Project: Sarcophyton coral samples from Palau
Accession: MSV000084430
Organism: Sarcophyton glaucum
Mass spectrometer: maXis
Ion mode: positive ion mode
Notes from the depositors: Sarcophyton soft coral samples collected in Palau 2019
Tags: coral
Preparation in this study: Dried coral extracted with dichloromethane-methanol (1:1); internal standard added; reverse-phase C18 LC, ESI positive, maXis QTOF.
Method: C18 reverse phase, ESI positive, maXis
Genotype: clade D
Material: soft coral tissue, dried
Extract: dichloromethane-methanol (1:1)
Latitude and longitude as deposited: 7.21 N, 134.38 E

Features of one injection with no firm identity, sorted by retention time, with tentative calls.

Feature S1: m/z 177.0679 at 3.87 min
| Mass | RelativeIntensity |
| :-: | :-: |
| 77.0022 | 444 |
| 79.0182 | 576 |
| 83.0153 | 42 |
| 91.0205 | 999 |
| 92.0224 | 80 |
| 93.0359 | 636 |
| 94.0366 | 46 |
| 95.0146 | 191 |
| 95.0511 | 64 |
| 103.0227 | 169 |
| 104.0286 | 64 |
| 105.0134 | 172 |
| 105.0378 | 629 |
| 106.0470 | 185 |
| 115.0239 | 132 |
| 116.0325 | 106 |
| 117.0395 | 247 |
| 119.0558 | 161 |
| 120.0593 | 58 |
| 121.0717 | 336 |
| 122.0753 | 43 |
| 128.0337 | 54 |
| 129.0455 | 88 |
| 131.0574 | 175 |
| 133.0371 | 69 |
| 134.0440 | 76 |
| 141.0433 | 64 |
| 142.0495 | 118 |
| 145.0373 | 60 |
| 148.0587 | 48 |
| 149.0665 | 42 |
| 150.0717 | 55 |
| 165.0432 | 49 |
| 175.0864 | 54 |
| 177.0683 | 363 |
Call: Small ions: 79.0182 C5H3O+.

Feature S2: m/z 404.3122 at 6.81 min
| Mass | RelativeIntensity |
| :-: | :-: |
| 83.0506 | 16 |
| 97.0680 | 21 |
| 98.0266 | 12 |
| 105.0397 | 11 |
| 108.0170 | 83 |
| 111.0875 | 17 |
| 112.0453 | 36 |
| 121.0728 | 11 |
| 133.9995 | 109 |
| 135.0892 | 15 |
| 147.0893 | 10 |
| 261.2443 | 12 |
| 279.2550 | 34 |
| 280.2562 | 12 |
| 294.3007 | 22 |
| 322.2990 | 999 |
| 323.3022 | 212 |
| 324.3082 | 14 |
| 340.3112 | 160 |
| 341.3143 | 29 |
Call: Candidate ion formulas, none certain: C20H42N3O5+, score 0.16.

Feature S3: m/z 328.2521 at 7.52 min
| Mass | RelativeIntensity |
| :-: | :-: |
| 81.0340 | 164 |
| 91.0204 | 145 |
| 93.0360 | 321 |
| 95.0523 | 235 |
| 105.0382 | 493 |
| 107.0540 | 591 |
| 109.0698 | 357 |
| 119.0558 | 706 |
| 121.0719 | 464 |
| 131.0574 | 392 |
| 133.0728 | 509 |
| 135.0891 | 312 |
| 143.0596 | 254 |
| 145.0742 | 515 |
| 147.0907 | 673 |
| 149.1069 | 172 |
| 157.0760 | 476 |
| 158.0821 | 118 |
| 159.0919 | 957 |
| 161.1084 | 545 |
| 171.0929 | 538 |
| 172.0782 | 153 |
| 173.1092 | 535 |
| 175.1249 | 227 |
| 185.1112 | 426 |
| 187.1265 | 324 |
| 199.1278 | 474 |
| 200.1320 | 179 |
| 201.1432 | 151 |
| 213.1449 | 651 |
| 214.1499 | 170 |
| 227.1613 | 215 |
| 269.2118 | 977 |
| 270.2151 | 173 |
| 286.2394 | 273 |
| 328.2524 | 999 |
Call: Small ions: 81.0340 C5H5O+.

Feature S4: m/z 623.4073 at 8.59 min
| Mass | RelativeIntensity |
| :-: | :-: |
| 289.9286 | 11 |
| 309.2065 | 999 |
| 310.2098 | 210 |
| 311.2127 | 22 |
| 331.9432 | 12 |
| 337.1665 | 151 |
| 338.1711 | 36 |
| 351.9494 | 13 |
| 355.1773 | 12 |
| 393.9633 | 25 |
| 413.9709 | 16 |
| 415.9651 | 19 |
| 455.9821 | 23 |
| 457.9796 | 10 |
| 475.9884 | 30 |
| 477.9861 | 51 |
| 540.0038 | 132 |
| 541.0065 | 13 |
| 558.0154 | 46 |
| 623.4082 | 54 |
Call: Candidate ion formulas, none certain: C37H55N2O6+, score 0.13.

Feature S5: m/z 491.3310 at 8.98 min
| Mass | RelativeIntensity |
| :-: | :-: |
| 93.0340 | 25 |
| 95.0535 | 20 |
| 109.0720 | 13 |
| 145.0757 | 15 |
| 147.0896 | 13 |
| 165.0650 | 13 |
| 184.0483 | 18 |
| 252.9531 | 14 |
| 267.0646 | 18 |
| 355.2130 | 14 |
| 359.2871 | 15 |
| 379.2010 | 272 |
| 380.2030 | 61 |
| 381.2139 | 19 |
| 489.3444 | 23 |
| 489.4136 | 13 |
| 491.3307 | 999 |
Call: Small ions: 145.0757 C9H9N2+, 93.0340 C6H5O+.

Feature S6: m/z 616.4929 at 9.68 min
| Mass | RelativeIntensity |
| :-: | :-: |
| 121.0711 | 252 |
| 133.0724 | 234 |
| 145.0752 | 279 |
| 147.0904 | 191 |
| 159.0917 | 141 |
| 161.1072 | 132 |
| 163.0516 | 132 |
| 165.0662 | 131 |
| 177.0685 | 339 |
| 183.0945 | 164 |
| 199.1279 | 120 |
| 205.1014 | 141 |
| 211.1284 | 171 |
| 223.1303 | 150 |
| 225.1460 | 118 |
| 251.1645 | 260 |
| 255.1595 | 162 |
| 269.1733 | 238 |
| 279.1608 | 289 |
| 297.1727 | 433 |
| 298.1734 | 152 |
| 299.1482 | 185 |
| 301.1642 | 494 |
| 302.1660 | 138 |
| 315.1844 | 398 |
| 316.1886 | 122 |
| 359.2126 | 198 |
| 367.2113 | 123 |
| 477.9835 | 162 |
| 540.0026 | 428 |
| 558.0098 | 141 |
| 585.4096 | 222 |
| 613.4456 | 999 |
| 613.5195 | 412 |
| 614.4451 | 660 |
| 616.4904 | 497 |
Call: Small ions: 161.1072 C10H13N2+.

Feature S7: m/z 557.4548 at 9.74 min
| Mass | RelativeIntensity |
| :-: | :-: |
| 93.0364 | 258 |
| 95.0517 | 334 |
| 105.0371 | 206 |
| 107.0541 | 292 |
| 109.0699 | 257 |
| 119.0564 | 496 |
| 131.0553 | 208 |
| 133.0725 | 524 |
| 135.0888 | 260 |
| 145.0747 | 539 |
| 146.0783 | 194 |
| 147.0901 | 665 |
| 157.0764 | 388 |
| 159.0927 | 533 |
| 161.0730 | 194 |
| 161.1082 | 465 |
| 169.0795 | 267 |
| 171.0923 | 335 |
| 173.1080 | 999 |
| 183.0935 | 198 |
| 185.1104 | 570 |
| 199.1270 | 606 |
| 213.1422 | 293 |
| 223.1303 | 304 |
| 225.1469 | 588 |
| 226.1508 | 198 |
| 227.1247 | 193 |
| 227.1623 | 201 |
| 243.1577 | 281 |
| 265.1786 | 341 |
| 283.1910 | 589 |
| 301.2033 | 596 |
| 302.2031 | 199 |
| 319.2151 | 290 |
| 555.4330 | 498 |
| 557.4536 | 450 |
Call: No annotation.
